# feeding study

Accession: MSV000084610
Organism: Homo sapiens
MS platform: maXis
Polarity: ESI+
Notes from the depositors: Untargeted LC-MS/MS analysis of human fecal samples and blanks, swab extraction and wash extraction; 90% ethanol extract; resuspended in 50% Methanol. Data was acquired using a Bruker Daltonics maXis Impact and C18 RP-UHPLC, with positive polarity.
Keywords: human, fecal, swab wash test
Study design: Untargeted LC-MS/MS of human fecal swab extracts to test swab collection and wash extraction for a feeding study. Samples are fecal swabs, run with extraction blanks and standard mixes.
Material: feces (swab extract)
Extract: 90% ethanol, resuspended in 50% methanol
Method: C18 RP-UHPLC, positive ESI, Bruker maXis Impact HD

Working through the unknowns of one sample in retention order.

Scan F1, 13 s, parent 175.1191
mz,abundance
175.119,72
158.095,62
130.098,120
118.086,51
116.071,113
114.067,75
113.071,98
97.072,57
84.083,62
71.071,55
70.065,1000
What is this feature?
[M+H]+ of C6H14N4O2, probably Arginine, NC(N)=NCCCC(N)C(=O)O. Class: Carboxylic acids and derivatives.
Annotated peaks: m/z 70.065 C4H8N+; m/z 113.071 C5H9N2O+ (CH6N2O lost); m/z 114.067 C4H8N3O+ (C2H7NO lost); m/z 116.071 C5H10NO2+ (CH5N3 lost); m/z 118.086 C5H12NO2+ (CH3N3 lost); m/z 130.098 C5H12N3O+ (CH3NO lost); m/z 175.119 C6H15N4O2+ precursor
Possible structures for C6H14N4O2 [M+H]+ (probability): Arginine, NC(N)=NCCCC(N)C(=O)O (0.83); other (0.17)

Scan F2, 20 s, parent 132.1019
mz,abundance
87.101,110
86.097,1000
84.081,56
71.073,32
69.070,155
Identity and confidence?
C6H14NO2+; most likely C6H13NO2 as [M+H]+. No structure assigned.
Annotated peaks: m/z 69.070 C5H9+ (CH5NO2 lost); m/z 84.081 C5H10N+ (CH4O2 lost); m/z 86.097 C5H12N+ (CH2O2 lost)
Possible structures for C6H13NO2 [M+H]+ (probability): Isoleucine, CCC(C)C(N)C(=O)O (0.18); Leucine, CC(C)CC(N)C(=O)O (0.08); Norleucine, CCCCC(N)C(=O)O (0.05); other (0.69)

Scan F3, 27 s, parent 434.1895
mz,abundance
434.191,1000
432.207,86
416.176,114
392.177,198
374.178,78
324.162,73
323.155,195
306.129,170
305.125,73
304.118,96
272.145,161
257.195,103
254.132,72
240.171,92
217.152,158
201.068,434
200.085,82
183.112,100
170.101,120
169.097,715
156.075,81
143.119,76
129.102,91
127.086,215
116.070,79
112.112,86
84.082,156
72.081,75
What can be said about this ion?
C17H32N5O4S2+; most likely C17H31N5O4S2 as [M+H]+. No structure assigned. This scan alone may not settle the call.
Annotated peaks: m/z 72.081 C4H10N+; m/z 84.082 C5H10N+; m/z 112.112 C7H14N+; m/z 116.070 C5H10NO2+; m/z 127.086 C6H11N2O+; m/z 129.102 C6H13N2O+; m/z 143.119 C7H15N2O+; m/z 169.097 C8H13N2O2+; m/z 183.112 C9H15N2O2+; m/z 200.085 C8H14N3OS+; m/z 240.171 C12H22N3O2+; m/z 254.132 C12H20N3OS+; m/z 304.118 C12H22N3O2S2+; m/z 305.125 C14H25O3S2+; m/z 392.177 C15H30N5O3S2+ (C2H2O lost); m/z 416.176 C17H30N5O3S2+ (H2O lost); m/z 434.191 C17H32N5O4S2+ precursor

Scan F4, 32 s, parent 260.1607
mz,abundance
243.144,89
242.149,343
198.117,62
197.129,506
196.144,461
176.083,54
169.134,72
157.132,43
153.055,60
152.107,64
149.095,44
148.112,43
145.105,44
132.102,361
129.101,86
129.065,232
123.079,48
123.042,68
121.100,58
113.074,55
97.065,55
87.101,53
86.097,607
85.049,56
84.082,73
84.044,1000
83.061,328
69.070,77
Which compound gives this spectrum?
Tentatively Gln-Leu, CC(C)CC(NC(=O)C(N)CCC(N)=O)C(=O)O or a related isomer (C11H21N3O4, [M+H]+). Class: Carboxylic acids and derivatives.
Annotated peaks: m/z 69.070 C5H9+; m/z 83.061 C4H7N2+; m/z 84.044 C4H6NO+; m/z 84.082 C5H10N+; m/z 86.097 C5H12N+; m/z 97.065 C6H9O+; m/z 121.100 C9H13+; m/z 129.065 C5H9N2O2+; m/z 129.101 C6H13N2O+; m/z 132.102 C6H14NO2+; m/z 148.112 C10H14N+; m/z 149.095 C10H13O+; m/z 152.107 C9H14NO+; m/z 153.055 C8H9O3+; m/z 157.132 C8H17N2O+; m/z 169.134 C9H17N2O+ (C2H5NO3 lost); m/z 176.083 C9H10N3O+ (C2H12O3 lost); m/z 196.144 C10H18N3O+ (CH2O2 + H2O lost); m/z 197.129 C10H17N2O2+ (CH5NO2 lost); m/z 242.149 C11H20N3O3+ (H2O lost)
Possible structures for C11H21N3O4 [M+H]+ (probability): Gln-Leu, CC(C)CC(NC(=O)C(N)CCC(N)=O)C(=O)O (0.52); Gln-Ile, CCC(C)C(NC(=O)C(N)CCC(N)=O)C(=O)O (0.05); other (0.43)

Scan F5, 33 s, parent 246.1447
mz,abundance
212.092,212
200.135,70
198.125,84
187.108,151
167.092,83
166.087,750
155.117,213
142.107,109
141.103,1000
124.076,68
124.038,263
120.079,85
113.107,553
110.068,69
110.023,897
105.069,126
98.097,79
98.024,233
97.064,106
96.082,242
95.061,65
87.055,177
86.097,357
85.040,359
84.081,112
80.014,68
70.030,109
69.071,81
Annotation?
Tentatively Asn-Leu, CC(C)CC(NC(=O)C(N)CC(N)=O)C(=O)O or a related isomer (C10H19N3O4, [M+H]+).
Annotated peaks: m/z 69.071 C5H9+; m/z 70.030 C3H4NO+; m/z 80.014 C4H2NO+; m/z 84.081 C5H10N+; m/z 85.040 C3H5N2O+; m/z 86.097 C5H12N+; m/z 87.055 C3H7N2O+; m/z 95.061 C5H7N2+; m/z 96.082 C6H10N+; m/z 98.024 C4H4NO2+; m/z 98.097 C6H12N+; m/z 105.069 C8H9+; m/z 110.023 C5H4NO2+; m/z 113.107 C6H13N2+; m/z 124.076 C7H10NO+; m/z 141.103 C7H13N2O+; m/z 155.117 C8H15N2O+ (C2H5NO3 lost); m/z 166.087 C9H12NO2+ (CH8N2O2 lost); m/z 187.108 C8H15N2O3+ (C2H5NO lost); m/z 198.125 C9H16N3O2+ (CH4O2 lost)
Possible structures for C10H19N3O4 [M+H]+ (probability): Asn-Leu, CC(C)CC(NC(=O)C(N)CC(N)=O)C(=O)O (0.62); Asparaginyl-Isoleucine, CCC(C)C(NC(=O)C(N)CC(N)=O)C(=O)O (0.04); other (0.34)

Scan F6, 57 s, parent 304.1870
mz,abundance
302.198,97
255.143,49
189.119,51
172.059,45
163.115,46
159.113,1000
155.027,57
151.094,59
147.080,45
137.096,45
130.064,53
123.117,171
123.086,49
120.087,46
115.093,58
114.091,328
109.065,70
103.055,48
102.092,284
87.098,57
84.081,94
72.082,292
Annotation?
Tentatively Ser-Val-Val, CC(C)C(NC(=O)C(NC(=O)C(N)CO)C(C)C)C(=O)O or a related isomer (C13H25N3O5, [M+H]+). This scan alone may not settle the call.
Annotated peaks: m/z 72.082 C4H10N+; m/z 84.081 C5H10N+; m/z 102.092 C5H12NO+; m/z 103.055 C8H7+; m/z 109.065 C7H9O+; m/z 114.091 C6H12NO+; m/z 123.117 C9H15+; m/z 130.064 C9H8N+; m/z 137.096 C9H13O+; m/z 147.080 C10H11O+; m/z 159.113 C7H15N2O2+
Possible structures for C13H25N3O5 [M+H]+ (probability): Ser-Val-Val, CC(C)C(NC(=O)C(NC(=O)C(N)CO)C(C)C)C(=O)O (0.57); other (0.43)

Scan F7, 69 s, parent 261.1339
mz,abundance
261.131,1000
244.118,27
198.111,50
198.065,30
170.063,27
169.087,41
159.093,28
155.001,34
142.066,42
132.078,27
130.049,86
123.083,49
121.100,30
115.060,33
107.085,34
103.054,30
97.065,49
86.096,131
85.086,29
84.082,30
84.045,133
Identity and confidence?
Small ions: 142.066 C10H8N+, 103.054 C8H7+, 86.096 C5H12N+, 84.082 C5H10N+, 84.045 C4H6NO+. Possible markers: 86.096 (leucine or isoleucine immonium), 84.082 (lysine or pipecolate immonium), 84.045 (glutamate or glutamine fragment). No formula scored well. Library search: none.

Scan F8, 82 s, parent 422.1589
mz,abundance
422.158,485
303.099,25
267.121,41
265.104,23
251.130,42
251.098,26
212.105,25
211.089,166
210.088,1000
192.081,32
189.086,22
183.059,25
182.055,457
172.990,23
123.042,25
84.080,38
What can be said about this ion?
C19H25ClN5O4+; most likely C19H24ClN5O4 as [M+H]+. No structure assigned.
Annotated peaks: m/z 182.055 C7H8N3O3+; m/z 267.121 C9H20ClN4O3+; m/z 422.158 C19H25ClN5O4+ precursor
Possible structures for C19H24ClN5O4 [M+H]+ (probability): O=c1n(CCCN2CCN(c3ccc(O)c(Cl)c3)CC2)nc2n1C=CC(O)C2O (0.50); other (0.50)

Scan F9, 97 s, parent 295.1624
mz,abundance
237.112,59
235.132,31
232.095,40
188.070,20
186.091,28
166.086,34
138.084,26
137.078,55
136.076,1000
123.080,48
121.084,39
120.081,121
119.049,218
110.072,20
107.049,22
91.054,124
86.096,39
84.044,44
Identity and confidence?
Likely H-Tyr-Leu-OH, CC(C)CC(NC(=O)C(N)Cc1ccc(O)cc1)C(=O)O or a close isomer (C15H22N2O4, [M+H]+).
Annotated peaks: m/z 84.044 C4H6NO+; m/z 91.054 C7H7+; m/z 119.049 C8H7O+; m/z 120.081 C8H10N+; m/z 123.080 C8H11O+; m/z 136.076 C8H10NO+; m/z 232.095 C13H14NO3+ (C2H9NO lost); m/z 237.112 C13H17O4+ (C2H6N2 lost)
Possible structures for C15H22N2O4 [M+H]+ (probability): H-Tyr-Ile-OH, CCC(C)C(NC(=O)C(N)Cc1ccc(O)cc1)C(=O)O (0.14); H-Tyr-Leu-OH, CC(C)CC(NC(=O)C(N)Cc1ccc(O)cc1)C(=O)O (0.13); other (0.73)

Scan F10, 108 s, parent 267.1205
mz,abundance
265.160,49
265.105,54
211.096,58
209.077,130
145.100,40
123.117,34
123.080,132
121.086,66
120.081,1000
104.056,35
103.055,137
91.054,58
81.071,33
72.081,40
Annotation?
Small ions: 103.055 C8H7+. Tentative formulas, best first: C10H23N2O2S2+ 0.09. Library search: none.

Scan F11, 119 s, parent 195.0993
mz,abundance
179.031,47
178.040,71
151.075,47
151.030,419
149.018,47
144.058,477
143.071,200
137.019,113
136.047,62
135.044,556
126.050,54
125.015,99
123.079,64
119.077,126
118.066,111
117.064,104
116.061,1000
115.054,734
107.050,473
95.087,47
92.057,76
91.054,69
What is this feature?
Small ions: 118.066 C8H8N+. No formula scored well. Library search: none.

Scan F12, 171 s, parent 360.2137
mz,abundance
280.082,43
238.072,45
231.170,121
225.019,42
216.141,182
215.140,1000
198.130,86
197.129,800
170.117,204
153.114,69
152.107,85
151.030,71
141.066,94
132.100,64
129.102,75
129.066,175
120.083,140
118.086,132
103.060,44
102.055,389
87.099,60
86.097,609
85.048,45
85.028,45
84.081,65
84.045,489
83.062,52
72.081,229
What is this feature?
Tentatively Glu-Ile-Val, CCC(C)C(NC(=O)C(N)CCC(=O)O)C(=O)NC(C(=O)O)C(C)C or a related isomer (C16H29N3O6, [M+H]+).
Annotated peaks: m/z 72.081 C4H10N+; m/z 83.062 C4H7N2+; m/z 84.045 C4H6NO+; m/z 84.081 C5H10N+; m/z 85.028 C4H5O2+; m/z 86.097 C5H12N+; m/z 102.055 C4H8NO2+; m/z 118.086 C5H12NO2+; m/z 129.066 C5H9N2O2+; m/z 129.102 C6H13N2O+; m/z 141.066 C6H9N2O2+; m/z 152.107 C9H14NO+; m/z 170.117 C9H16NO2+; m/z 197.129 C10H17N2O2+; m/z 215.140 C10H19N2O3+; m/z 231.170 C11H23N2O3+
Possible structures for C16H29N3O6 [M+H]+ (probability): Glu-Ile-Val, CCC(C)C(NC(=O)C(N)CCC(=O)O)C(=O)NC(C(=O)O)C(C)C (0.34); Glu-Leu-Val, CC(C)CC(NC(=O)C(N)CCC(=O)O)C(=O)NC(C(=O)O)C(C)C (0.09); other (0.57)

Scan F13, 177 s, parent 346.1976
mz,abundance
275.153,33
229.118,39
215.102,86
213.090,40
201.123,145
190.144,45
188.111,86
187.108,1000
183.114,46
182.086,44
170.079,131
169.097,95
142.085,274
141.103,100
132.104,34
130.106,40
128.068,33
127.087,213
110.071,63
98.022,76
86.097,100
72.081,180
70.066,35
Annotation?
Tentatively Asp-Val-Leu, CC(C)CC(NC(=O)C(NC(=O)C(N)CC(=O)O)C(C)C)C(=O)O or a related isomer (C15H27N3O6, [M+H]+).
Annotated peaks: m/z 72.081 C4H10N+; m/z 86.097 C5H12N+; m/z 98.022 C4H4NO2+; m/z 110.071 C5H8N3+; m/z 127.087 C6H11N2O+; m/z 141.103 C7H13N2O+; m/z 142.085 C7H12NO2+; m/z 169.097 C8H13N2O2+; m/z 183.114 C9H15N2O2+; m/z 187.108 C8H15N2O3+; m/z 190.144 C9H20NO3+; m/z 201.123 C9H17N2O3+; m/z 215.102 C9H15N2O4+
Possible structures for C15H27N3O6 [M+H]+ (probability): Asp-Val-Leu, CC(C)CC(NC(=O)C(NC(=O)C(N)CC(=O)O)C(C)C)C(=O)O (0.17); Asp-Val-Ile, CCC(C)C(NC(=O)C(NC(=O)C(N)CC(=O)O)C(C)C)C(=O)O (0.08); other (0.75)

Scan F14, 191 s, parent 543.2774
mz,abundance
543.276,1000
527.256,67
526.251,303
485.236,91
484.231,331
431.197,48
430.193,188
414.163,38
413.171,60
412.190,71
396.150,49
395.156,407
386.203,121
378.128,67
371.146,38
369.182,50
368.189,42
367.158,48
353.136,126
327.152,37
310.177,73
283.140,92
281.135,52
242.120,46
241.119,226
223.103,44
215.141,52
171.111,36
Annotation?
Precursor loses NH3 to 526.251. Tentative formulas, best first: C26H40N4NaO7+ 0.14. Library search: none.

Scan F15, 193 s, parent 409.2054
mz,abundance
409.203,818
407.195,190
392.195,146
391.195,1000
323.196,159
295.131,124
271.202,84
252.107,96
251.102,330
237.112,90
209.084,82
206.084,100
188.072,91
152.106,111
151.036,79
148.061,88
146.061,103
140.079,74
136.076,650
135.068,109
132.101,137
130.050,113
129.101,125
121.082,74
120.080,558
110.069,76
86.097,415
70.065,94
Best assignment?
Precursor loses H2O to 391.195. Small ions: 86.097 C5H12N+, 70.065 C4H8N+. Possible markers: 86.097 (leucine or isoleucine immonium). Tentative formulas, best first: C19H29N4O6+ 0.09. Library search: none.

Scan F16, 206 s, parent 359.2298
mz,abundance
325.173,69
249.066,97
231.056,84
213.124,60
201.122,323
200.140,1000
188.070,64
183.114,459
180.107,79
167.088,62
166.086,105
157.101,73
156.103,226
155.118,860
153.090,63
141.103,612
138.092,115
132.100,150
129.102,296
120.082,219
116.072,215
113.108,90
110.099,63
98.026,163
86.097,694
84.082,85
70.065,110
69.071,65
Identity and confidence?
C16H31N4O5+; most likely C16H30N4O5 as [M+H]+. No structure assigned.
Annotated peaks: m/z 69.071 C5H9+; m/z 70.065 C4H8N+; m/z 84.082 C5H10N+; m/z 86.097 C5H12N+; m/z 113.108 C6H13N2+; m/z 120.082 C8H10N+; m/z 129.102 C6H13N2O+; m/z 138.092 C8H12NO+; m/z 141.103 C7H13N2O+; m/z 155.118 C8H15N2O+; m/z 156.103 C8H14NO2+; m/z 157.101 C12H13+; m/z 166.086 C9H12NO2+; m/z 183.114 C9H15N2O2+; m/z 188.070 C11H10NO2+; m/z 200.140 C9H18N3O2+; m/z 201.122 C9H17N2O3+; m/z 213.124 C10H17N2O3+
Possible structures for C16H30N4O5 [M+H]+ (probability): Asn-Leu-Leu, CC(C)CC(NC(=O)C(CC(C)C)NC(=O)C(N)CC(N)=O)C(=O)O (0.30); other (0.70)

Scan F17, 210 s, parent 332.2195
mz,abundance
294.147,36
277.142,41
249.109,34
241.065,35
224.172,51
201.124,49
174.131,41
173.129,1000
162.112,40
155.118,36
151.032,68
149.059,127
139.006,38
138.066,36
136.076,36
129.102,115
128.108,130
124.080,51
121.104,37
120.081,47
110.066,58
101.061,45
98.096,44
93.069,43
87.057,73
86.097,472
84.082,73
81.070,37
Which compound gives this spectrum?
C15H30N3O5+; most likely C15H29N3O5 as [M+H]+. No structure assigned. This scan alone may not settle the call.
Annotated peaks: m/z 84.082 C5H10N+; m/z 86.097 C5H12N+; m/z 93.069 C7H9+; m/z 98.096 C6H12N+; m/z 101.061 C5H9O2+; m/z 120.081 C8H10N+; m/z 128.108 C7H14NO+; m/z 129.102 C6H13N2O+; m/z 162.112 C7H16NO3+; m/z 173.129 C8H17N2O2+; m/z 201.124 C9H17N2O3+
Possible structures for C15H29N3O5 [M+H]+ (probability): Ser-Ile-Ile, CCC(C)C(NC(=O)C(NC(=O)C(N)CO)C(C)CC)C(=O)O (0.17); Ser-Leu-Leu, CC(C)CC(NC(=O)C(CC(C)C)NC(=O)C(N)CO)C(=O)O (0.06); Ser-Ile-Leu, CCC(C)C(NC(=O)C(N)CO)C(=O)NC(CC(C)C)C(=O)O (0.06); Thr-Val-Leu, CC(C)CC(NC(=O)C(NC(=O)C(N)C(C)O)C(C)C)C(=O)O (0.05); Thr-Val-Ile, CCC(C)C(NC(=O)C(NC(=O)C(N)C(C)O)C(C)C)C(=O)O (0.05); other (0.61)

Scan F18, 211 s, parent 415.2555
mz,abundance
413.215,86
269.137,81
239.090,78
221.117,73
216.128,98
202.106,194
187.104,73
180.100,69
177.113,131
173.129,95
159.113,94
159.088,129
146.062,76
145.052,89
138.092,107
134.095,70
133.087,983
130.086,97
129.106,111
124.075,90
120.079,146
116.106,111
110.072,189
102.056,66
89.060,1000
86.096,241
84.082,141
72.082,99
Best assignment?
Small ions: 102.056 C4H8NO2+, 89.060 C4H9O2+, 86.096 C5H12N+, 84.082 C5H10N+, 72.082 C4H10N+. Possible markers: 89.060 (polyethylene glycol unit), 86.096 (leucine or isoleucine immonium). No formula scored well. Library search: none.

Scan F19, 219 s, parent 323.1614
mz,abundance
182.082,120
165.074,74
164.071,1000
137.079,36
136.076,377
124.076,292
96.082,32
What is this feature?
Ion formula probably C16H23N2O5+.
Annotated peaks: m/z 124.076 C7H10NO+; m/z 136.076 C8H10NO+; m/z 164.071 C9H10NO2+; m/z 182.082 C9H12NO3+
